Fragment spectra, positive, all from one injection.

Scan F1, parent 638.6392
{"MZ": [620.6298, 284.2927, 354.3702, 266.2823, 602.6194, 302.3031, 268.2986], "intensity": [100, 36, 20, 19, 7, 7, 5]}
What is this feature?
Likely the lipid Cer 41:0;O2 (C41H83NO3, [M+H]+). Eluted at 60.6 min.
Annotated peaks: 266.2823 = C18H36N+; 268.2986 = C18H38N+; 284.2927 = C18H38NO+; 302.3031 = C18H40NO2+; 354.3702 = C23H48NO+; 602.6194 = C41H80NO+; 620.6298 = C41H82NO2+

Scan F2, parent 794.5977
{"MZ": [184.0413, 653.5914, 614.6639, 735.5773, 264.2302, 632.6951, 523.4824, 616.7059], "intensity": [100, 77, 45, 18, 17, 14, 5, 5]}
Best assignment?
Tentative composition C46H85NO7P+. Eluted at 60.6 min.

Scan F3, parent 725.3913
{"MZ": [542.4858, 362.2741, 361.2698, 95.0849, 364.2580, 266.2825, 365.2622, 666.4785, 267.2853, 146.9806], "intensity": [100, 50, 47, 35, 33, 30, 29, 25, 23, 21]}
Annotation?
By mass alone: 95.0849 C7H11+. Eluted at 60.6 min.

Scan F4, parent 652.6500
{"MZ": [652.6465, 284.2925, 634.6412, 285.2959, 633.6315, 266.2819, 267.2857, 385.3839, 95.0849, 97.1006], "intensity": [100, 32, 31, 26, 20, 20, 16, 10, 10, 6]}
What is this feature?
Losses from the precursor: H2O to 634.6412. By mass alone: 97.1006 C7H13+, 95.0849 C7H11+. Eluted at 60.7 min.

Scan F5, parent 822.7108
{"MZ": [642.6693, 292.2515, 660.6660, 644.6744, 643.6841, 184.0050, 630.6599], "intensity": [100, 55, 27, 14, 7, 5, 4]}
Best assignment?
Tentative composition C50H96NO7+. Eluted at 60.9 min.

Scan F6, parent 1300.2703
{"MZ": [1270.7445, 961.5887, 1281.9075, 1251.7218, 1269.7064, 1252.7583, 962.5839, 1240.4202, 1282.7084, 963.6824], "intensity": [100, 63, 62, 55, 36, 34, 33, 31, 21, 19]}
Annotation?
Tentative composition C84H167N2O6+. Another ion of the same compound would help confirm this. Some main peaks are unassigned, so the spectrum may be mixed. Eluted at 60.9 min.

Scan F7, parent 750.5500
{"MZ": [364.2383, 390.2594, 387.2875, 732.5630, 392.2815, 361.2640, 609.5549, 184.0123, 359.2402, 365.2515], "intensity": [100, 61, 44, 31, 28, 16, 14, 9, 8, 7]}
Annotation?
Formula candidates: C40H82NO7P2+ (score 0.62, explains 83%). The first would be C40H81NO7P2 as [M+H]+. Assuming C40H82NO7P2+: main product ions: 390.2594 C23H36NO4+, 387.2875 C25H39O3+. Eluted at 61.6 min.

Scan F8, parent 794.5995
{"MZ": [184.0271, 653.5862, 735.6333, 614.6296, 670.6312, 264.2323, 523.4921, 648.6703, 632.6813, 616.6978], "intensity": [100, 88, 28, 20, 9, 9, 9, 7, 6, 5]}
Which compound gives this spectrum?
Tentative composition C46H85NO7P+. Eluted at 62.4 min.
Annotated peaks: 184.0271 = C8H9O3P+•

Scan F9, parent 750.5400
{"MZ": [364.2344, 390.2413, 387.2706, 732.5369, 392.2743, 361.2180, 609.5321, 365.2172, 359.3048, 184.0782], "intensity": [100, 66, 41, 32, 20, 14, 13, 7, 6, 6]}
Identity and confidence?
Tentative composition C43H77NO7P+. Eluted at 64.2 min.
Annotated peaks: 390.2413 = C26H32NO2+; 609.5321 = C38H74O3P+

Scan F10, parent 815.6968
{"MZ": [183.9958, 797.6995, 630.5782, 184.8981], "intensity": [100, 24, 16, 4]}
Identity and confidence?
Tentative composition C47H96N2O6P+. This scan alone may not settle the call. Eluted at 64.7 min.

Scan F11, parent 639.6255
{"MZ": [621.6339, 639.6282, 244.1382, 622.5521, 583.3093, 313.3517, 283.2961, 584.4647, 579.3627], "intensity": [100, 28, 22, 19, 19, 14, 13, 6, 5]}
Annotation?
Tentative composition C41H83O4+. This scan alone may not settle the call. Some main peaks are unassigned, so the spectrum may be mixed. Eluted at 64.8 min.

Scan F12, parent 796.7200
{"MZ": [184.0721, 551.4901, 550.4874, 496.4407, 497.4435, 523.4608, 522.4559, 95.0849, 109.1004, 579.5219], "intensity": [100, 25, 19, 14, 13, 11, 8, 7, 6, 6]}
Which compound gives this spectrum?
By mass alone: 109.1004 C8H13+, 95.0849 C7H11+. Eluted at 66.0 min.

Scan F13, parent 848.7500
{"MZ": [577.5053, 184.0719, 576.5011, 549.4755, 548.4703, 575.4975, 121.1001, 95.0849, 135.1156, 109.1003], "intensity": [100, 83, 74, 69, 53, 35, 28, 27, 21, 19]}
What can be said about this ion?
By mass alone: 135.1156 C10H15+, 121.1001 C9H13+, 109.1003 C8H13+, 95.0849 C7H11+. Eluted at 66.0 min.

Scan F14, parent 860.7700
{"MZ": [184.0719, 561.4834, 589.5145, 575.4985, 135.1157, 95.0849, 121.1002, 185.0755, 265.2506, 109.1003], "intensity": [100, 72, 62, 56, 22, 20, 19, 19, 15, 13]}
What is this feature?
By mass alone: 135.1157 C10H15+, 121.1002 C9H13+, 109.1003 C8H13+, 95.0849 C7H11+. Eluted at 66.7 min.

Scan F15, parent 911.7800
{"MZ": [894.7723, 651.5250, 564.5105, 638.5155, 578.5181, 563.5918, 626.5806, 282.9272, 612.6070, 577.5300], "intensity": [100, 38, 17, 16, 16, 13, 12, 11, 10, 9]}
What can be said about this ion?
Tentative composition C58H104NO6+. The selected precursor is its M+1 isotope peak. Eluted at 66.8 min.

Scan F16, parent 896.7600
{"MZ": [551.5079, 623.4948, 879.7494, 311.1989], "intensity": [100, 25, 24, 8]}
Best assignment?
Tentative composition C57H102NO6+. This scan alone may not settle the call. Eluted at 67.3 min.

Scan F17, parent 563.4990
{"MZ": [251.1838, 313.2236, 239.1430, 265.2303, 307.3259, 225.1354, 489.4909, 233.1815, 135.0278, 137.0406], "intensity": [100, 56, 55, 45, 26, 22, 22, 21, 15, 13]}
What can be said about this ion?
The ion is C36H67O4+. This scan alone may not settle the call. Eluted at 68.6 min.

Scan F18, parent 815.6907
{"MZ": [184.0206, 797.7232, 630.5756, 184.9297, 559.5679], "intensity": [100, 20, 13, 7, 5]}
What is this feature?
Tentative composition C47H96N2O6P+. Some main peaks are unassigned, so the spectrum may be mixed. Eluted at 68.9 min.

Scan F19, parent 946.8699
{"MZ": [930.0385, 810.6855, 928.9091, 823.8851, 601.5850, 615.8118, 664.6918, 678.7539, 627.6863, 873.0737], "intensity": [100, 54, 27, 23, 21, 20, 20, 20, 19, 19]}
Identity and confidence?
Tentative composition C60H116NO6+. Eluted at 69.0 min.

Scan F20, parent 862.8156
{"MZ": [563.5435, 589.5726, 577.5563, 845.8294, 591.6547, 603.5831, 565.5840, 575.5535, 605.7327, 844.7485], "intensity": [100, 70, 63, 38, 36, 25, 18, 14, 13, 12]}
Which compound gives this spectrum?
Tentative composition C55H108NO5+. Eluted at 71.8 min.

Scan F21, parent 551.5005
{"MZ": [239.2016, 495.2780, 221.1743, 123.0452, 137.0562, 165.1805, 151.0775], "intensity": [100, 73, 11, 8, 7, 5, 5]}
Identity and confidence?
The ion is C35H67O4+. This scan alone may not settle the call. Eluted at 73.6 min.

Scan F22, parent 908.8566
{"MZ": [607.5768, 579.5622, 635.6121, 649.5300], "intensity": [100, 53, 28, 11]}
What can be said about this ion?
The ion is C57H114NO6+. This scan alone may not settle the call. Eluted at 75.0 min.

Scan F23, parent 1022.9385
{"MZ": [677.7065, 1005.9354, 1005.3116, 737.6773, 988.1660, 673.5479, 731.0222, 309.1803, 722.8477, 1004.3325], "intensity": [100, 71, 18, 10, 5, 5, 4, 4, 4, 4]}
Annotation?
Tentative composition C67H124NO5+. Eluted at 75.3 min.

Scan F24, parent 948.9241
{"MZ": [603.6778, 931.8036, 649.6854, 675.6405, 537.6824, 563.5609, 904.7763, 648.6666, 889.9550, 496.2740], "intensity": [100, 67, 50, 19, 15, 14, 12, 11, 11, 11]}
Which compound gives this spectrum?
Tentative composition C61H122NO5+. Eluted at 75.8 min.

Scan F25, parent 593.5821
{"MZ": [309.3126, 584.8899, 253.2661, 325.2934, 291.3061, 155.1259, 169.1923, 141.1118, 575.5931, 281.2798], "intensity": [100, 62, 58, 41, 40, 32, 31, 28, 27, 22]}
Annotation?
Tentative composition C39H77O3+. Some main peaks are unassigned, so the spectrum may be mixed. Eluted at 75.8 min.

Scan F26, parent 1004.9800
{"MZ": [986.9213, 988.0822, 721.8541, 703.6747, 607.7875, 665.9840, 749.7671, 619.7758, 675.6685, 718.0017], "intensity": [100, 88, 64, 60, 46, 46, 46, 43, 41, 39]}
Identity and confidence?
Tentative composition C65H128NO5+. The selected precursor is its M+2 isotope peak. Eluted at 76.6 min.

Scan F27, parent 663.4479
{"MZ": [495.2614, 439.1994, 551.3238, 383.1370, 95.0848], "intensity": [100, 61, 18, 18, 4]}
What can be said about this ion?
Likely Tris(2,4-di-tert-butylphenyl)phosphate, CC(C)(C)c1ccc(OP(=O)(Oc2ccc(C(C)(C)C)cc2C(C)(C)C)Oc2ccc(C(C)(C)C)cc2C(C)(C)C)c(C(C)(C)C)c1 or a close isomer (C42H63O4P, [M+H]+). Likely class: Organic phosphoric acids and derivatives. Eluted at 77.2 min.
Annotated peaks: 95.0848 = C7H11+; 383.1370 = C22H24O4P+; 439.1994 = C26H32O4P+; 495.2614 = C30H40O4P+; 551.3238 = C34H48O4P+
Possible structures for C42H63O4P [M+H]+ (probability): 43% Tris(2,4-di-tert-butylphenyl)phosphate, CC(C)(C)c1ccc(OP(=O)(Oc2ccc(C(C)(C)C)cc2C(C)(C)C)Oc2ccc(C(C)(C)C)cc2C(C)(C)C)c(C(C)(C)C)c1; 3% tris(3,5-ditert-butylphenyl) phosphate, CC(C)(C)c1cc(OP(=O)(Oc2cc(C(C)(C)C)cc(C(C)(C)C)c2)Oc2cc(C(C)(C)C)cc(C(C)(C)C)c2)cc(C(C)(C)C)c1; 54% none of these

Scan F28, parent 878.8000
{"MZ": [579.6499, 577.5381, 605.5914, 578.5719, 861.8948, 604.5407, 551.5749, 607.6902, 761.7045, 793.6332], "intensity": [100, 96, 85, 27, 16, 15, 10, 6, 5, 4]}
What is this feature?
Tentative composition C55H106NO6+. The selected precursor is its M+2 isotope peak. Eluted at 79.8 min.

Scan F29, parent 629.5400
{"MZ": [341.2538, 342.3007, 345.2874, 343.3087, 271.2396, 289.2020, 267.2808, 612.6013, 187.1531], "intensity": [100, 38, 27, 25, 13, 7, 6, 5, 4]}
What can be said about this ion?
Formula candidates: C36H73N2O6+ (score 0.18, explains 56%). Eluted at 80.5 min.

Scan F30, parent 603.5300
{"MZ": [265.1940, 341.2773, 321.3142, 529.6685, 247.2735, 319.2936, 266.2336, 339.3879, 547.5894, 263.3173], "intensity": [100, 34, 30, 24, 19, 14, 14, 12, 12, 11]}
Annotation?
Tentative composition C39H71O4+. Eluted at 81.1 min.

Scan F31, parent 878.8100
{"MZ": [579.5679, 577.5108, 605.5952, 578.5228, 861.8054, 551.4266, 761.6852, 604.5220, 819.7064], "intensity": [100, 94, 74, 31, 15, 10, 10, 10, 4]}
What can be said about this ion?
Tentative composition C55H108NO6+. Eluted at 85.7 min.

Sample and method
Sample origin: Homo sapiens
MS platform: LTQ Orbitrap Velos
Preparation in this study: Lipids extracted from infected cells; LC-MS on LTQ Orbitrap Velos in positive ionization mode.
Strain: 2B4
Time: 60 h post-infection
Dose: MOI 5
Material: cells
Method: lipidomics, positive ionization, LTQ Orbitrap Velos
Treatment: icSARS-CoV infection
Study: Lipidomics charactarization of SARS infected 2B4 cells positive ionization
